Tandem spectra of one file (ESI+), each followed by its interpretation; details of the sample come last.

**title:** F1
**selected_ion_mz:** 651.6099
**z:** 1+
81.0707 100 C6H9+
363.3265 37 C24H43O2+
95.0863 28 C7H11+
369.3527 23 C27H45+
109.1019 14 C8H13+
93.0706 13 C7H9+
651.6099 11 C45H79O2+ precursor
79.0550 11 C6H7+
107.0860 10 C8H11+
135.1171 8 C10H15+
121.1018 8 C9H13+
67.0552 8 C5H7+
375.3264 7 C25H43O2+
147.1171 6 C11H15+
83.0864 6 C6H11+
364.3308 6
149.1328 6 C11H17+
161.1330 6 C12H17+
123.1173 5 C9H15+
69.0708 5 C5H9+
243.2115 5 C18H27+
175.1480 5 C13H19+
Annotation: A weak lead: CE 18:1, C45H78O2, [M+H]+. Estimated probability 0.59. RT 17.3 min.

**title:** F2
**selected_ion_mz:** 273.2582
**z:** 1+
141.0008 100
273.2582 89 C20H33+ precursor
158.0274 89
95.0499 44
214.0901 43
95.0862 39 C7H11+ loss of C13H22
109.1017 29 C8H13+ loss of C12H20
81.0707 29 C6H9+ loss of C14H24
147.1173 28 C11H15+ loss of C9H18
133.1016 26 C10H13+ loss of C10H20
161.1328 25 C12H17+ loss of C8H16
107.0862 25 C8H11+ loss of C12H22
105.0706 25 C8H9+ loss of C12H24
105.0454 24
119.0861 19 C9H11+ loss of C11H22
121.1015 17 C9H13+ loss of C11H20
217.1960 16 C16H25+ loss of C4H8
93.0707 14 C7H9+ loss of C13H24
175.1485 14 C13H19+ loss of C7H14
69.0709 14 C5H9+
189.1639 14 C14H21+ loss of C6H12
135.1171 13 C10H15+ loss of C10H18
Annotation: Best ion formula, uncertain: C20H33+. Estimated probability 0.74. RT 17.3 min.

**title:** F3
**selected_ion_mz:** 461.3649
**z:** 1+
85.1020 100 C6H13+
149.0238 84 C8H5O3+
71.0864 77 C5H11+
57.0708 68 C4H9+
59.0613 35
90.9774 13
99.1175 12 C7H15+
91.9286 7
91.9340 4
317.2267 3
257.9567 3
150.0273 3
73.0293 3
104.9932 3
264.7164 3
327.9749 3
244.1092 2
88.1124 2
Annotation: [M+H]+ of C29H48O4; a weak lead is CC(C)CCCCCCCCOC(=O)c1ccccc1C(=O)OCCCCCCCC(C)C or something close to it. Estimated probability 0.51. RT 17.4 min.
Structure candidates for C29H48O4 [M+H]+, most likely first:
  CC(C)CCCCCCCCOC(=O)c1ccccc1C(=O)OCCCCCCCC(C)C: 0.08
  1-O-decyl 2-O-undecyl benzene-1,2-dicarboxylate, CCCCCCCCCCCOC(=O)c1ccccc1C(=O)OCCCCCCCCCC: 0.08
  CC(C)CCCCCCCCCCOC(=O)c1ccccc1C(=O)OCCCCCC(C)C: 0.05
  1-O-decyl 2-O-(9-methyldecyl) benzene-1,2-dicarboxylate, CCCCCCCCCCOC(=O)c1ccccc1C(=O)OCCCCCCCCC(C)C: 0.04
  2-O-(8-methylnonyl) 1-O-undecyl benzene-1,2-dicarboxylate, CCCCCCCCCCCOC(=O)c1ccccc1C(=O)OCCCCCCCC(C)C: 0.03
  something else: 0.72

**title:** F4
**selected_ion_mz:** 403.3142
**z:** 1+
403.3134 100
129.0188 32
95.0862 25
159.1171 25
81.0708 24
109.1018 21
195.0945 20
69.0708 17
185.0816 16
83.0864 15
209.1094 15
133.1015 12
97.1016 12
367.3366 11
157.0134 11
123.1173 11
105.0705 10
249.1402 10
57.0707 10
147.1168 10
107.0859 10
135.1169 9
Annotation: Fragments with one fitting formula: 133.1015 C10H13+, 123.1173 C9H15+, 109.1018 C8H13+, 107.0859 C8H11+, 105.0705 C8H9+, 97.1016 C7H13+, 95.0862 C7H11+, 83.0864 C6H11+, 81.0708 C6H9+, 69.0708 C5H9+, 57.0707 C4H9+. Formula: undetermined. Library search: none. RT 17.4 min.

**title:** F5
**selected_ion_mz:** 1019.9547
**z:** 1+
369.3524 100 C27H45+
147.1173 25 C11H15+
161.1328 21 C12H17+
95.0863 19 C7H11+
109.1017 17 C8H13+
81.0708 17 C6H9+
135.1171 17 C10H15+
370.3562 17
107.0861 9 C8H11+
105.0706 9 C8H9+
133.1016 9 C10H13+
149.1332 8 C11H17+
121.1016 8 C9H13+
175.1487 8 C13H19+
119.0858 8 C9H11+
93.0705 7 C7H9+
123.1173 7 C9H15+
102.1283 7
83.0863 7 C6H11+
189.1647 6 C14H21+
243.2115 5 C18H27+
97.1019 5 C7H13+
Annotation: [M+H]+ of C72H122O2; a weak lead is CC(C)CCCC(C)C1CCC2C3CC=C4CC(CCCCCCCCC=CCCCCCCCC(=O)OC5CCC6(C)C(=CCC7C6CCC6(C)C(C(C)CCCC(C)C)CCC76)C5)CCC4(C)C3CCC12C or something close to it. This scan alone may not settle the call. Estimated probability 0.63. RT 17.4 min.
Structure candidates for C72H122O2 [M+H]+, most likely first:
  CC(C)CCCC(C)C1CCC2C3CC=C4CC(CCCCCCCCC=CCCCCCCCC(=O)OC5CCC6(C)C(=CCC7C6CCC6(C)C(C(C)CCCC(C)C)CCC76)C5)CCC4(C)C3CCC12C: 0.63
  something else: 0.37

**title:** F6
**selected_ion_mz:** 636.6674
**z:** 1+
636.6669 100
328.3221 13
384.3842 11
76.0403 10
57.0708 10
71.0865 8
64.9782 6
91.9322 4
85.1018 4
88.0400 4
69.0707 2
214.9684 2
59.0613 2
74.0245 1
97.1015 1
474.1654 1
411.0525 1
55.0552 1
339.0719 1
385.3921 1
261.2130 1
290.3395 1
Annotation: Ranked ion formulas (unconfirmed): C42H86NO2+ (score 0.81, explains 72%). If C42H86NO2+: assigned ions: 384.3842 C24H50NO2+, 328.3221 C20H42NO2+, 97.1015 C7H13+, 88.0400 C3H6NO2+, 85.1018 C6H13+, 76.0403 C2H6NO2+, 74.0245 C2H4NO2+, 71.0865 C5H11+, 69.0707 C5H9+, 57.0708 C4H9+, 55.0552 C4H7+. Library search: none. RT 17.3 min.

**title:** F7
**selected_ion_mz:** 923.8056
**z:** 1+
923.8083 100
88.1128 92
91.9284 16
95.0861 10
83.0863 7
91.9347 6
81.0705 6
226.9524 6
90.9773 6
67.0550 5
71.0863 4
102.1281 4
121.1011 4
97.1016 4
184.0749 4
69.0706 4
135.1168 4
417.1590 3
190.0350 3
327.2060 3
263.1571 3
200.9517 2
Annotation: Best ion formula, uncertain: C58H108NaO6+. This scan alone may not settle the call. RT 17.2 min.

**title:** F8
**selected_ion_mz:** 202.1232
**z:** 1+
202.1231 100 C13H16NO+ precursor
174.0917 42 C11H12NO+ loss of C2H4
175.0950 3
95.0863 2 C7H11+ loss of C6H5NO
107.0861 2 C8H11+ loss of C5H5NO
147.1172 2 C11H15+ loss of C2HNO
109.1016 2
121.1017 2
173.0839 2
145.0890 1
81.0707 1
93.0708 1
159.0114 1
102.0920 1
145.1014 1
133.1016 1
95.0500 1
105.0703 1
142.9970 1
141.0011 1
91.9335 1
159.1169 1
Annotation: Likely formula C13H15NO ([M+H]+, ion C13H16NO+). Estimated probability 0.84. RT 17.4 min.
Structure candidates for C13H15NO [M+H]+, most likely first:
  6-ethoxy-2,4-dimethylquinoline, CCOc1ccc2nc(C)cc(C)c2c1: 0.45
  something else: 0.55

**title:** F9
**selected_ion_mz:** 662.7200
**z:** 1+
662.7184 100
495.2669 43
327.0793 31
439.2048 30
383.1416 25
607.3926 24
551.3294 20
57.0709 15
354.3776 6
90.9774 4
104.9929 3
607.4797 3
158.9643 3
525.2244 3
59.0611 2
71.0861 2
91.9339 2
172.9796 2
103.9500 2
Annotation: Fragments with one fitting formula: 71.0861 C5H11+, 59.0611 C2H7N2+, 57.0709 C4H9+. Formula: undetermined. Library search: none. RT 17.3 min.

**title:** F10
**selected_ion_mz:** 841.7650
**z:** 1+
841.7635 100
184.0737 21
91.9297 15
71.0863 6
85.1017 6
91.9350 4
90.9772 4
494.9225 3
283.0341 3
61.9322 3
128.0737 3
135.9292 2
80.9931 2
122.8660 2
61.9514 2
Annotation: Fragments with one fitting formula: 85.1017 C6H13+, 71.0863 C5H11+. Formula: undetermined. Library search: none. RT 17.3 min.

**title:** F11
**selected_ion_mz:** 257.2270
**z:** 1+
257.2269 100 C19H29+ precursor
198.1858 57
161.1329 23 C12H17+ loss of C7H12
95.0863 23 C7H11+ loss of C12H18
147.1172 22 C11H15+ loss of C8H14
175.1485 18 C13H19+ loss of C6H10
81.0707 17 C6H9+ loss of C13H20
135.1173 16 C10H15+ loss of C9H14
109.1018 15 C8H13+ loss of C11H16
149.1330 13 C11H17+ loss of C8H12
121.1018 12 C9H13+ loss of C10H16
107.0860 11 C8H11+ loss of C11H18
201.1644 10 C15H21+ loss of C4H8
105.0705 9 C8H9+ loss of C11H20
133.1017 9 C10H13+ loss of C9H16
93.0707 8 C7H9+ loss of C12H20
119.0859 7 C9H11+ loss of C10H18
67.0551 6 C5H7+ loss of C14H22
187.1490 5 C14H19+ loss of C5H10
123.1177 4 C9H15+ loss of C10H14
163.1488 4 C12H19+ loss of C7H10
83.0863 4 C6H11+ loss of C13H18
Annotation: Composition C19H29+; not identified further. Estimated probability 0.97. RT 17.3 min.
Structure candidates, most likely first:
  CC12C=CCC1C1CC=C3CCCCC3(C)C1CC2 as [M+H]+: 0.21
  Androstenol, CC12C=CCC1C1CCC3CC(O)CCC3(C)C1CC2 as [M+H-H2O]+: 0.07
  Androstane-3,17-diol, CC12CCC3C(CCC4CC(O)CCC43C)C1CCC2O as [M+H-2H2O]+: 0.06
  CC12CCCC=C1CCC1C2CCC2(C)C(O)CCC12 as [M+H-H2O]+: 0.04
  something else: 0.62

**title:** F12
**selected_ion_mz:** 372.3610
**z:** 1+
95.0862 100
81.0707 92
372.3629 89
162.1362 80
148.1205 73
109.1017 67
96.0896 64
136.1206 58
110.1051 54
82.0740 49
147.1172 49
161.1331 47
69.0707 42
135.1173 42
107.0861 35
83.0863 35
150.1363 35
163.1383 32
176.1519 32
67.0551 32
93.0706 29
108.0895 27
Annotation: Fragments with one fitting formula: 161.1331 C12H17+, 135.1173 C10H15+, 109.1017 C8H13+, 107.0861 C8H11+, 95.0862 C7H11+, 93.0706 C7H9+, 83.0863 C6H11+, 81.0707 C6H9+, 69.0707 C5H9+, 67.0551 C5H7+. Formula: undetermined. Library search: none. RT 17.3 min.

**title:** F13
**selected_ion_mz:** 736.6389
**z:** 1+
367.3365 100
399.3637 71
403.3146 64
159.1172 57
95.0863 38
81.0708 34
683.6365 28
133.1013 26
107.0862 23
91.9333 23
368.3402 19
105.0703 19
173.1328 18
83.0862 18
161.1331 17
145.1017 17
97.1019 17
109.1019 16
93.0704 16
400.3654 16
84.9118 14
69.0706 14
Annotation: Fragments with one fitting formula: 161.1331 C12H17+, 145.1017 C11H13+, 109.1019 C8H13+, 107.0862 C8H11+, 105.0703 C8H9+, 97.1019 C7H13+, 95.0863 C7H11+, 93.0704 C7H9+, 83.0862 C6H11+, 81.0708 C6H9+, 69.0706 C5H9+. Formula: undetermined. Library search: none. RT 17.4 min.

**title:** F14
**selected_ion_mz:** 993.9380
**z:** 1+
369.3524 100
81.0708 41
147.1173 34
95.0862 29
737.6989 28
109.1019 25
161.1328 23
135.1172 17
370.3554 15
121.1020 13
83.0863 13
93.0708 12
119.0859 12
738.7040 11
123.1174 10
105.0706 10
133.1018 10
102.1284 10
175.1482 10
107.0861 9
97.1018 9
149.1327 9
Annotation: Fragments with one fitting formula: 147.1173 C11H15+, 135.1172 C10H15+, 133.1018 C10H13+, 123.1174 C9H15+, 121.1020 C9H13+, 119.0859 C9H11+, 109.1019 C8H13+, 107.0861 C8H11+, 105.0706 C8H9+, 102.1284 C6H16N+, 97.1018 C7H13+, 95.0862 C7H11+, 93.0708 C7H9+, 83.0863 C6H11+, 81.0708 C6H9+. Formula: undetermined. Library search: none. RT 17.4 min.

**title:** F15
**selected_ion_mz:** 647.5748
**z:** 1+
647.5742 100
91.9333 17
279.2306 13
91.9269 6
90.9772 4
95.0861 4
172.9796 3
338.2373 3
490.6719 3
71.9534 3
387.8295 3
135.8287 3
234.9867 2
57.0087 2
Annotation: Composition C43H76NaO2+; not identified further. This scan alone may not settle the call. RT 17.3 min.

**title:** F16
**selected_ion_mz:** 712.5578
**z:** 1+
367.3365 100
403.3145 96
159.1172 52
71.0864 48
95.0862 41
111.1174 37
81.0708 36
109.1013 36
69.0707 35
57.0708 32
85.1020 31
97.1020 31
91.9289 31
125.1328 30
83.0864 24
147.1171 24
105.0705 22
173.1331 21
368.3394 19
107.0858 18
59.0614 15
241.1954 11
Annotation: Fragments with one fitting formula: 125.1328 C9H17+, 111.1174 C8H15+, 109.1013 C8H13+, 107.0858 C8H11+, 105.0705 C8H9+, 97.1020 C7H13+, 95.0862 C7H11+, 85.1020 C6H13+, 83.0864 C6H11+, 81.0708 C6H9+, 71.0864 C5H11+, 69.0707 C5H9+, 59.0614 C2H7N2+, 57.0708 C4H9+. Formula: undetermined. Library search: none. RT 17.4 min.

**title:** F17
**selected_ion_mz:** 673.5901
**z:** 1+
673.5908 100 C45H78NaO2+ precursor
305.2457 14 C18H34NaO2+
91.9284 5
369.3533 3
161.1332 3 C12H17+
91.9346 2
147.1171 2 C11H15+
109.1021 2 C8H13+
95.0863 2 C7H11+
135.1174 1 C10H15+
370.3575 1
634.0936 1
74.9555 1
175.1499 1 C13H19+
71.0863 1 C5H11+
407.2628 1
243.2062 1
81.0705 1 C6H9+
119.0859 1 C9H11+
370.7538 1
133.1014 1 C10H13+
281.9668 1
Annotation: Likely formula C45H78O2 ([M+Na]+, ion C45H78NaO2+). Likely class: Steroids and steroid derivatives. Estimated probability 0.91. RT 17.4 min.

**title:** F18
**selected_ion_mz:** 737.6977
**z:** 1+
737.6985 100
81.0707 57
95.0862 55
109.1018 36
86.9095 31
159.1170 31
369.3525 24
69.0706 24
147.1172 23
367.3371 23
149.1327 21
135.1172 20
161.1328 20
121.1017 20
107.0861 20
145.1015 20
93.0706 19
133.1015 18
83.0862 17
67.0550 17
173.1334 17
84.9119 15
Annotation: Fragments with one fitting formula: 173.1334 C13H17+, 145.1015 C11H13+, 135.1172 C10H15+, 133.1015 C10H13+, 121.1017 C9H13+, 109.1018 C8H13+, 107.0861 C8H11+, 95.0862 C7H11+, 93.0706 C7H9+, 83.0862 C6H11+, 81.0707 C6H9+, 69.0706 C5H9+, 67.0550 C5H7+. Formula: undetermined. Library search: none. RT 17.3 min.

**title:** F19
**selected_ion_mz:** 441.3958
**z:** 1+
59.0613 100
101.0604 83 C5H9O2+
71.0864 78 C5H11+
129.0549 73 C6H9O3+
57.0708 64 C4H9+
147.0655 59 C6H11O4+
111.0446 58 C6H7O2+
85.1019 39 C6H13+
91.9309 31
88.1126 28
83.0500 11 C5H7O+
102.1283 11
241.1794 9
87.0443 9 C4H7O2+
311.2596 8 C19H35O3+ loss of C8H18O
55.0551 6 C4H7+
298.8959 5
112.0478 5
304.2554 5
312.2672 5
80.0695 5
90.9774 5
Annotation: Likely formula C27H52O4 ([M+H]+, ion C27H53O4+). Estimated probability 0.90. RT 17.5 min.
Structure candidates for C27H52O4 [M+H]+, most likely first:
  CCCCCCCCCCCCCOC(=O)CCCCC(=O)OCCCCCCCC (in silico): 0.14
  something else: 0.86

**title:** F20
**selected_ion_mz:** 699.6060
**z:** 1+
699.6069 100 C47H80NaO2+ precursor
331.2608 13 C20H36NaO2+
91.9335 10
303.2294 4 C18H32NaO2+
81.0706 4 C6H9+
73.0293 3 C3H5O2+
161.1326 3 C12H17+
95.0861 3 C7H11+
264.2676 3
362.9031 3
71.0862 3 C5H11+
60.0450 3
55.0186 3 C3H3O+
479.0112 3
545.6294 2
397.3869 2 C29H49+
84.9562 2
59.0611 2
Annotation: Likely the lipid CE 20:2 (C47H80O2, [M+Na]+). Estimated probability 0.71. RT 17.3 min.

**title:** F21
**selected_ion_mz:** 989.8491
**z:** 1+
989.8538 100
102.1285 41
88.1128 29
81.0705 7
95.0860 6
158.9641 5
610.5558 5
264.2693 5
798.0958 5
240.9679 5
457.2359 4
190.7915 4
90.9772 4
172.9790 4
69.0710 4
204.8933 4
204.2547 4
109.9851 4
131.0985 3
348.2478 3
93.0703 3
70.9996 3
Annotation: Composition C63H114NaO6+; not identified further. Another ion of the same compound would help confirm this. RT 17.5 min.

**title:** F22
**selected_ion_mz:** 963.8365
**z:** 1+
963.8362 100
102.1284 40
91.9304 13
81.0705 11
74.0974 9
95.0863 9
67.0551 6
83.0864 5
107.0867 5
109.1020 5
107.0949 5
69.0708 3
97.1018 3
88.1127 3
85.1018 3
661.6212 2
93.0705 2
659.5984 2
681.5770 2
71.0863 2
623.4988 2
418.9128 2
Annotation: Best ion formula, uncertain: C61H112NaO6+. RT 17.4 min.

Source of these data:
Mass spectrometer: Q-Exactive
Preparation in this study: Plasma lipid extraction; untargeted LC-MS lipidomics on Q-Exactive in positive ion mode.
Run type: pooled QC
Study: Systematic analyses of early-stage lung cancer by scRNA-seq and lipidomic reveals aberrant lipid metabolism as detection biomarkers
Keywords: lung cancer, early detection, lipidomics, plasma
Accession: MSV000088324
